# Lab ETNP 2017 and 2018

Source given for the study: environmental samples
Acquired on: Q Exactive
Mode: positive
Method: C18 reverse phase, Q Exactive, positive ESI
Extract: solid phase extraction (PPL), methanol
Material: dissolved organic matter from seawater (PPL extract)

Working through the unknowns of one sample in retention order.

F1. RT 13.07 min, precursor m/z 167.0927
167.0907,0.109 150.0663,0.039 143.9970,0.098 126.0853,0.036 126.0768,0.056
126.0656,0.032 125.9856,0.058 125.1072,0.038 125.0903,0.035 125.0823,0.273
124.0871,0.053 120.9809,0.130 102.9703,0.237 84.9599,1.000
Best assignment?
Composition C7H11N4O+; not identified further. This scan alone may not settle the call. Some main peaks are unassigned, so the spectrum may be mixed.

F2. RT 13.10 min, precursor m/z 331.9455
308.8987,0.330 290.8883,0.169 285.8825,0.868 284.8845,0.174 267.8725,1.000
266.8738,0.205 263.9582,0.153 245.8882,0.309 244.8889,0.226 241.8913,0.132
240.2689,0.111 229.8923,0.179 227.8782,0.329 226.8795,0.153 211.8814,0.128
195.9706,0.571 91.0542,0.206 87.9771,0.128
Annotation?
Likely inorganic or metal-containing ion.

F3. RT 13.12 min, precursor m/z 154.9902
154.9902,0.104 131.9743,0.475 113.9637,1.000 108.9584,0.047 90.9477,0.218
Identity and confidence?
Likely inorganic or metal-containing ion.

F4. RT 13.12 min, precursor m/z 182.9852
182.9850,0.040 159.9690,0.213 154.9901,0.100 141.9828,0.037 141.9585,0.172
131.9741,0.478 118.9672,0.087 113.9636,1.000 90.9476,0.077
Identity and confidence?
Likely inorganic or metal-containing ion.

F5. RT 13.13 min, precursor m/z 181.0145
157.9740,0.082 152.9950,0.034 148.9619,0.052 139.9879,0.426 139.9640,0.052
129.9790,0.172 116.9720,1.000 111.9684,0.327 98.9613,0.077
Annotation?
Likely inorganic or metal-containing ion.

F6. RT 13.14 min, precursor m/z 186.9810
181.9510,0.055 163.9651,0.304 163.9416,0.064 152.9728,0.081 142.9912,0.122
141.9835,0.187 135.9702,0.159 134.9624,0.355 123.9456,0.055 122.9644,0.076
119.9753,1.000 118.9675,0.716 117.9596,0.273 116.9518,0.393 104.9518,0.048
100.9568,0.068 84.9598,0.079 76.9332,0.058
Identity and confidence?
Likely inorganic or metal-containing ion.

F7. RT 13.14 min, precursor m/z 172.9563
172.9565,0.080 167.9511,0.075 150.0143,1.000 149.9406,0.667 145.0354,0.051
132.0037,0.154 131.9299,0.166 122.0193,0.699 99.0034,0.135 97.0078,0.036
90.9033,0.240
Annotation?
Likely inorganic or metal-containing ion. This scan alone may not settle the call.

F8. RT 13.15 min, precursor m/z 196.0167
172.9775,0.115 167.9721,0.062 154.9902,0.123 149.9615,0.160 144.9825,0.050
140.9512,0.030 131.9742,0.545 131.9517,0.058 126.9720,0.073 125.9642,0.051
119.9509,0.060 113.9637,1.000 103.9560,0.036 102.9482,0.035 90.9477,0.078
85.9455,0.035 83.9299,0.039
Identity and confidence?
Likely inorganic or metal-containing ion.

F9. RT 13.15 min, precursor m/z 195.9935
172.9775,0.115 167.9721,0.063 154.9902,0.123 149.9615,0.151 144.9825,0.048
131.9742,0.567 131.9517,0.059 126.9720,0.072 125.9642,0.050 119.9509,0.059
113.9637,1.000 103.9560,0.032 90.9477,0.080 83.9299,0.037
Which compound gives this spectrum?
Likely inorganic or metal-containing ion.

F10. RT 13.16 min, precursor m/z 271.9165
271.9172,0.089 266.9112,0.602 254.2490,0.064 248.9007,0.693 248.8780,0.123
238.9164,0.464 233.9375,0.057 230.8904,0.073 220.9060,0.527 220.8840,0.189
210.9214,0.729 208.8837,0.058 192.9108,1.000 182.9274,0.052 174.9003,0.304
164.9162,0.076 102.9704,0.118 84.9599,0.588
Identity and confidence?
Likely inorganic or metal-containing ion.

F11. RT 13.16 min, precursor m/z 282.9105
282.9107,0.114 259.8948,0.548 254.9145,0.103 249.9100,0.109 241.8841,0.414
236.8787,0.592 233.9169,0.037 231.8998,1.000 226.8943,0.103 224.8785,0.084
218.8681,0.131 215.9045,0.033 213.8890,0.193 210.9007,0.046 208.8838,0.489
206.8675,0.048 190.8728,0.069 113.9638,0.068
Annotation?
Likely inorganic or metal-containing ion.

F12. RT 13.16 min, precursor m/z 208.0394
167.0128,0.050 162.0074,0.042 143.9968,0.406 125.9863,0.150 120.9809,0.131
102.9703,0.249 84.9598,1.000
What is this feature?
Reads as calcium adduct ion (CaC7H10N3O2+).

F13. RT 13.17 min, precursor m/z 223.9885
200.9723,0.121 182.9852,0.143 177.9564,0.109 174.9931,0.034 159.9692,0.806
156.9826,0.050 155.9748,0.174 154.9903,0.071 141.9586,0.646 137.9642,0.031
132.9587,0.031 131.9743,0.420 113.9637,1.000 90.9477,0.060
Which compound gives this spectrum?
Likely inorganic or metal-containing ion.

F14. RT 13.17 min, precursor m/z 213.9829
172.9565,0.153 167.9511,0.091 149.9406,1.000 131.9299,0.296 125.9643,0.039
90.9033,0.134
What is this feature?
Likely inorganic or metal-containing ion.

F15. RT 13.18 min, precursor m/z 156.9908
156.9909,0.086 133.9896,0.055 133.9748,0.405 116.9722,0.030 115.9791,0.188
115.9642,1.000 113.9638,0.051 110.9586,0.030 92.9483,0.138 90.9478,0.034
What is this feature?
Likely inorganic or metal-containing ion.
